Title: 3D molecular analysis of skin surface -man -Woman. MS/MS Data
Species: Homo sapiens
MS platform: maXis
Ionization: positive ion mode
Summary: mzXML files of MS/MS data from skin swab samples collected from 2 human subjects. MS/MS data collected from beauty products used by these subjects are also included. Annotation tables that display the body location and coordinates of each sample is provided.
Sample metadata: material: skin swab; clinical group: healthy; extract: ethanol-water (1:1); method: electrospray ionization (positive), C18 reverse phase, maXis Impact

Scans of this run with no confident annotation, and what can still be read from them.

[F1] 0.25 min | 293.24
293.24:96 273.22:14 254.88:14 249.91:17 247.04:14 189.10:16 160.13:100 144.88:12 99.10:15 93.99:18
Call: [M+H]+ of C14H32N2O4; a weak lead is Edetol, CC(O)CN(CCN(CC(C)O)CC(C)O)CC(C)O or something close to it.

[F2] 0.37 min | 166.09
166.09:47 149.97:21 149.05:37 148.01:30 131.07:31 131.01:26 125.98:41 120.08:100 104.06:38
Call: Tentatively Phenylalanine, NC(Cc1ccccc1)C(=O)O (C9H11NO2, [M+H]+).

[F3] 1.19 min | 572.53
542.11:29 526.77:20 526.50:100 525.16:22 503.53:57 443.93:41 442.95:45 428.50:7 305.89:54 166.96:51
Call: Likely inorganic or metal-containing ion.

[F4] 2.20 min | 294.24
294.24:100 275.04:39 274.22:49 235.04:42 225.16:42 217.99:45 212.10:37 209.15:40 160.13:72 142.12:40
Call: Ion formula probably C18H32NO2+.

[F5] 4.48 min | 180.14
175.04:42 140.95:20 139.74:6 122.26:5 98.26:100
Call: Ion formula probably C9H19NNaO+. This ion alone may not settle the call.

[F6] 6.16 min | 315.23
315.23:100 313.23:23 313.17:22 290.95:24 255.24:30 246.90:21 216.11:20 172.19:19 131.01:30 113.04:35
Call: Ion formula probably C14H32N2NaO4+. This ion alone may not settle the call.

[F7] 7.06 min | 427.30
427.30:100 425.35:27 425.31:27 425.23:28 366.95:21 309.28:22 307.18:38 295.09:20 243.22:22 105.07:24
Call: Ion formula probably C22H44NaO6+. This ion alone may not settle the call.

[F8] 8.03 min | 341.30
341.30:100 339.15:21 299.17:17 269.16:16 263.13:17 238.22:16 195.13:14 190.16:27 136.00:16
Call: Ion formula probably C21H41O3+. This ion alone may not settle the call.

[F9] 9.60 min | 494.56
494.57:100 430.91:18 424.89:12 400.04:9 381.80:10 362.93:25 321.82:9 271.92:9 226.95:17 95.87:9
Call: Likely inorganic or metal-containing ion.
